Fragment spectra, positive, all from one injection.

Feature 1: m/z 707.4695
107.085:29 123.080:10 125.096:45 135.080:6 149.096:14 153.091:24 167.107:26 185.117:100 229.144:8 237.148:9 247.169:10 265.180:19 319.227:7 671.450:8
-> Likely formula C40H66O10 ([M+H]+, ion C40H67O10+). (p = 0.75). Retention 8.7 min.
Fragment ions: 107.085 C8H11+; 123.080 C8H11O+; 125.096 C8H13O+; 135.080 C9H11O+; 149.096 C10H13O+; 153.091 C9H13O2+; 167.107 C10H15O2+; 185.117 C10H17O3+; 229.144 C12H21O4+; 237.148 C14H21O3+; 247.169 C16H23O2+; 265.180 C16H25O3+; 319.227 C20H31O3+; 671.450 C40H63O8+ (loss of 2 H2O)
Possible structures (probability): Nigericin, COC1CC(CC2CCC(C)C(C(C)C(=O)O)O2)OC2(OC(C)(C3CCC(C)(C4OC(C5OC(O)(CO)C(C)CC5C)CC4C)O3)CC2C)C1C as [M+H-H2O]+: 0.11; COC(=O)C(C)C1OC(CC2CC(O)C(C)C3(O2)OC(C)(C2CCC(C)(C4OC(C5OC(C=O)C(C)CC5C)CC4C)O2)CC3C)CCC1C as [M+H]+ (in silico): 0.08; COC1CC(CC2CCC(C)C(C(C)C(=O)O)O2)OC2(OC(C)(C3CCC(C)(C4OC(C5OC(C=O)C(C)CC5C)CC4C)O3)CC2C)C1C as [M+H]+: 0.04; something else: 0.77

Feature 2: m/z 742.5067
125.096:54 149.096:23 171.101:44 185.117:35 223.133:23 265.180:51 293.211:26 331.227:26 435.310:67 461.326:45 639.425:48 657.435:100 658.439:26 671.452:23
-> Tentatively Nigericin, COC1CC(CC2CCC(C)C(C(C)C(=O)O)O2)OC2(OC(C)(C3CCC(C)(C4OC(C5OC(O)(CO)C(C)CC5C)CC4C)O3)CC2C)C1C (C40H68O11, [M+NH4]+). (p = 0.52). Retention 8.6 min.
Fragment ions: 125.096 C8H13O+; 149.096 C10H13O+; 171.101 C9H15O3+; 185.117 C10H17O3+; 223.133 C13H19O3+; 265.180 C16H25O3+; 293.211 C18H29O3+; 331.227 C21H31O3+; 435.310 C26H43O5+; 461.326 C28H45O5+; 639.425 C39H59O7+; 657.435 C39H61O8+ (loss of CH11NO3); 671.452 C40H63O8+ (loss of H9NO3)
Possible structures for C40H68O11 [M+NH4]+ (probability): Nigericin, COC1CC(CC2CCC(C)C(C(C)C(=O)O)O2)OC2(OC(C)(C3CCC(C)(C4OC(C5OC(O)(CO)C(C)CC5C)CC4C)O3)CC2C)C1C: 0.52; Abierixin, COC1CC(CC(O)CCC(C)C=C(C)C(=O)O)OC2(OC(C)(C3CCC(C)(C4OC(C5OC(O)(CO)C(C)CC5C)CC4C)O3)CC2C)C1C: 0.14; something else: 0.34

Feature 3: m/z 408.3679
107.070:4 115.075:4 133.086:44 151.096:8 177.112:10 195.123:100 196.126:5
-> [M+NH4]+ of C22H46O5; a weak lead is 2-[2-[2-(2-tetradecoxyethoxy)ethoxy]ethoxy]ethanol, CCCCCCCCCCCCCCOCCOCCOCCOCCO or something close to it. Class: Organooxygen compounds. (p = 0.52). Retention 8.3 min.
Fragment ions: 151.096 C6H15O4+; 195.123 C8H19O5+
Possible structures for C22H46O5 [M+NH4]+ (probability): 2-[2-[2-(2-tetradecoxyethoxy)ethoxy]ethoxy]ethanol, CCCCCCCCCCCCCCOCCOCCOCCOCCO: 0.48; something else: 0.52

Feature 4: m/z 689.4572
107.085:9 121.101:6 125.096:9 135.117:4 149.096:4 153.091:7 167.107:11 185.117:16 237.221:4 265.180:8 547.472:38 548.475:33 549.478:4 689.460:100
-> Fragments with one fitting formula: 149.096 C10H13O+, 135.117 C10H15+, 125.096 C8H13O+, 121.101 C9H13+, 107.085 C8H11+. Retention 8.6 min.

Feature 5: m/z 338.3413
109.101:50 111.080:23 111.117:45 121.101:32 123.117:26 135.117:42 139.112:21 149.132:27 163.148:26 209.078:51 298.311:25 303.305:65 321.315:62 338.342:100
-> Tentatively the lipid FA 22:1 amide (C22H43NO, [M+H]+). (p = 0.58). Retention 8.4 min.
Fragment ions: 109.101 C8H13+; 111.080 C7H11O+; 111.117 C8H15+; 121.101 C9H13+; 123.117 C9H15+; 135.117 C10H15+; 139.112 C9H15O+; 149.132 C11H17+; 163.148 C12H19+; 298.311 C19H40NO+ (loss of C3H4); 303.305 C22H39+ (loss of H2O + NH3); 321.315 C22H41O+ (loss of NH3); 338.342 precursor

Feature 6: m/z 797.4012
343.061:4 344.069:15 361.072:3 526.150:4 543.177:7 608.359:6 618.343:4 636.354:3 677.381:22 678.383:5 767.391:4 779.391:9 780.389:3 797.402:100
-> Losses from the precursor: H2O to 779.391, CH2O to 767.391. Retention 8.4 min.

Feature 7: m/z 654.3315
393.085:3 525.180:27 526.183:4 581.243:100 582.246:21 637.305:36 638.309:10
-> Best ion formula, uncertain: C33H54NO8P2+. The call may need more than this one scan. (p = 0.67). Retention 8.3 min.
Fragment ions: 525.180 C25H35O8P2+; 581.243 C29H43O8P2+ (loss of C4H11N); 637.305 C33H51O8P2+ (loss of NH3)
Possible structures for C33H50O8P2 [M+NH4]+ (probability): CC(C)(C)c1ccc(OP2(=O)OCC3(CO2)COP(=O)(Oc2ccc(C(C)(C)C)cc2C(C)(C)C)OC3)c(C(C)(C)C)c1: 0.34; something else: 0.66

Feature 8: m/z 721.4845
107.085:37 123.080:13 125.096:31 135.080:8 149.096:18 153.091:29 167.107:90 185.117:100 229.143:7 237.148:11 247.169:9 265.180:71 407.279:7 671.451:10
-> Likely formula C41H68O10 ([M+H]+, ion C41H69O10+). (p = 0.80). Retention 8.7 min.
Fragment ions: 107.085 C8H11+; 123.080 C8H11O+; 125.096 C8H13O+; 135.080 C9H11O+; 149.096 C10H13O+; 153.091 C9H13O2+; 167.107 C10H15O2+; 185.117 C10H17O3+; 229.143 C12H21O4+; 237.148 C14H21O3+; 247.169 C16H23O2+; 265.180 C16H25O3+; 407.279 C24H39O5+; 671.451 C40H63O8+ (loss of CH6O2)
Possible structures for C41H68O10 [M+H]+ (probability): COC(=O)C(C)C1OC(CC2CC(OC)C(C)C3(O2)OC(C)(C2CCC(C)(C4OC(C5OC(C=O)C(C)CC5C)CC4C)O2)CC3C)CCC1C (in silico): 0.10; something else: 0.90

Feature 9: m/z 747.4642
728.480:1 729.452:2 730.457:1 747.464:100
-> [M+Na]+ of C40H68O11; a weak lead is Nigericin, COC1CC(CC2CCC(C)C(C(C)C(=O)O)O2)OC2(OC(C)(C3CCC(C)(C4OC(C5OC(O)(CO)C(C)CC5C)CC4C)O3)CC2C)C1C or something close to it. A better scan would help confirm this. (p = 0.61). Retention 8.6 min.
Fragment ions: 729.452 C40H66NaO10+ (loss of H2O); 747.464 precursor
Possible structures for C40H68O11 [M+Na]+ (probability): Nigericin, COC1CC(CC2CCC(C)C(C(C)C(=O)O)O2)OC2(OC(C)(C3CCC(C)(C4OC(C5OC(O)(CO)C(C)CC5C)CC4C)O3)CC2C)C1C: 0.47; Abierixin, COC1CC(CC(O)CCC(C)C=C(C)C(=O)O)OC2(OC(C)(C3CCC(C)(C4OC(C5OC(O)(CO)C(C)CC5C)CC4C)O3)CC2C)C1C: 0.07; something else: 0.46

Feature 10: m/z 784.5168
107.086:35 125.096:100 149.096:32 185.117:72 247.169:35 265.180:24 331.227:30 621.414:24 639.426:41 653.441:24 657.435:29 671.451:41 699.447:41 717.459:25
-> [M+NH4]+ of C42H70O12; a weak lead is COC1CC(CC2CCC(C)C(C(C)C(=O)O)O2)OC2(OC(C)(C3CCC(C)(C4OC(C5OC(O)(COC(C)=O)C(C)CC5C)CC4C)O3)CC2C)C1C or something close to it. (p = 0.51). Retention 8.5 min.
Fragment ions: 107.086 C8H11+; 125.096 C8H13O+; 149.096 C10H13O+; 185.117 C10H17O3+; 247.169 C16H23O2+; 265.180 C16H25O3+; 331.227 C21H31O3+; 621.414 C39H57O6+; 639.426 C39H59O7+; 653.441 C40H61O7+; 657.435 C39H61O8+; 671.451 C40H63O8+; 699.447 C41H63O9+ (loss of CH11NO3); 717.459 C41H65O10+ (loss of CH9NO2)
Possible structures for C42H70O12 [M+NH4]+ (probability): COC1CC(CC2CCC(C)C(C(C)C(=O)O)O2)OC2(OC(C)(C3CCC(C)(C4OC(C5OC(O)(COC(C)=O)C(C)CC5C)CC4C)O3)CC2C)C1C: 0.14; something else: 0.86

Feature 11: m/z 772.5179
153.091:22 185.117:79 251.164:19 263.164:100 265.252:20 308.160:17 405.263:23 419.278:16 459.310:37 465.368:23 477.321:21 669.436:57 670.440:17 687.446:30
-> Likely formula C42H69N5O8 ([M+H]+, ion C42H70N5O8+). Class: Carboxylic acids and derivatives. A better scan would help confirm this. (p = 0.82). Retention 8.5 min.
Fragment ions: 153.091 C9H13O2+; 185.117 C10H17O3+; 251.164 C15H23O3+; 263.164 C16H23O3+; 265.252 C18H33O+; 308.160 C15H22N3O4+; 405.263 C24H37O5+; 459.310 C28H43O5+; 465.368 C27H49N2O4+
Possible structures for C42H69N5O8 [M+H]+ (probability): CCCCCCCCCCCCCCCC=CC(=O)N(O)CCCCCNC(=O)CCC(=O)N(O)CCCCCNC(=O)C1COC(c2ccccc2O)=N1 (in silico): 0.18; something else: 0.82

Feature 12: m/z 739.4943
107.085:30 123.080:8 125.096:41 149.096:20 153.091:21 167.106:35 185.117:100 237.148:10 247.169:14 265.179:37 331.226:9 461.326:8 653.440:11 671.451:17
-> Likely formula C41H70O11 ([M+H]+, ion C41H71O11+). (p = 0.83). Retention 8.7 min.
Fragment ions: 107.085 C8H11+; 123.080 C8H11O+; 125.096 C8H13O+; 149.096 C10H13O+; 153.091 C9H13O2+; 167.106 C10H15O2+; 185.117 C10H17O3+; 237.148 C14H21O3+; 247.169 C16H23O2+; 265.179 C16H25O3+; 331.226 C21H31O3+; 461.326 C28H45O5+; 653.440 C40H61O7+ (loss of CH10O4); 671.451 C40H63O8+ (loss of CH8O3)
Possible structures for C41H70O11 [M+H]+ (probability): COC1CC(CC2CCC(C)C(C(C)C(=O)O)O2)OC2(OC(C)(C3CCC(C)(C4OC(C5OC(CO)(OC)C(C)CC5C)CC4C)O3)CC2C)C1C: 0.06; COC(=O)C(C)C1OC(CC2CC(OC)C(C)C3(O2)OC(C)(C2CCC(C)(C4OC(C5OC(O)(CO)C(C)CC5C)CC4C)O2)CC3C)CCC1C (in silico): 0.06; COCC1(O)OC(C2CC(C)C(C3(C)CCC(C4(C)CC(C)C5(OC(CC6CCC(C)C(C(C)C(=O)O)O6)CC(OC)C5C)O4)O3)O2)C(C)CC1C: 0.06; something else: 0.82

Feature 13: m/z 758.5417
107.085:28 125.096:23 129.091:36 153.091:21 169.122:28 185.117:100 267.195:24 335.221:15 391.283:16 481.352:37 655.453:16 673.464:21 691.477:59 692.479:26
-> Fragments with one fitting formula: 169.122 C10H17O2+, 153.091 C9H13O2+, 129.091 C7H13O2+, 125.096 C8H13O+, 107.085 C8H11+. Retention 8.4 min.

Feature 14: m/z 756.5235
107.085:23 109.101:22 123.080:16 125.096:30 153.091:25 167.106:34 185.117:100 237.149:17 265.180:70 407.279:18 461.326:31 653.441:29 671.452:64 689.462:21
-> [M+NH4]+ of C41H70O11; a weak lead is COCC1(O)OC(C2CC(C)C(C3(C)CCC(C4(C)CC(C)C5(OC(CC6CCC(C)C(C(C)C(=O)O)O6)CC(OC)C5C)O4)O3)O2)C(C)CC1C or something close to it. (p = 0.51). Retention 8.4 min.
Fragment ions: 107.085 C8H11+; 109.101 C8H13+; 123.080 C8H11O+; 125.096 C8H13O+; 153.091 C9H13O2+; 167.106 C10H15O2+; 185.117 C10H17O3+; 237.149 C14H21O3+; 265.180 C16H25O3+; 407.279 C24H39O5+; 461.326 C28H45O5+; 653.441 C40H61O7+; 671.452 C40H63O8+ (loss of CH11NO3); 689.462 C40H65O9+ (loss of CH9NO2)
Possible structures for C41H70O11 [M+NH4]+ (probability): COC(=O)C(C)C1OC(CC2CC(OC)C(C)C3(O2)OC(C)(C2CCC(C)(C4OC(C5OC(O)(CO)C(C)CC5C)CC4C)O2)CC3C)CCC1C (in silico): 0.06; COC1CC(CC2CCC(C)C(C(C)C(=O)O)O2)OC2(OC(C)(C3CCC(C)(C4OC(C5OC(CO)(OC)C(C)CC5C)CC4C)O3)CC2C)C1C: 0.05; COCC1(O)OC(C2CC(C)C(C3(C)CCC(C4(C)CC(C)C5(OC(CC6CCC(C)C(C(C)C(=O)O)O6)CC(OC)C5C)O4)O3)O2)C(C)CC1C: 0.04; something else: 0.85

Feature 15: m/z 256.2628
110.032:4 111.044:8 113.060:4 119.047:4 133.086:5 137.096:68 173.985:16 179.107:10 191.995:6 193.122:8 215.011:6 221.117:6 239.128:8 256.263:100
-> Not annotated. Retention 8.6 min.

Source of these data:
MS platform: Q Exactive
Run type: pooled QC
Method: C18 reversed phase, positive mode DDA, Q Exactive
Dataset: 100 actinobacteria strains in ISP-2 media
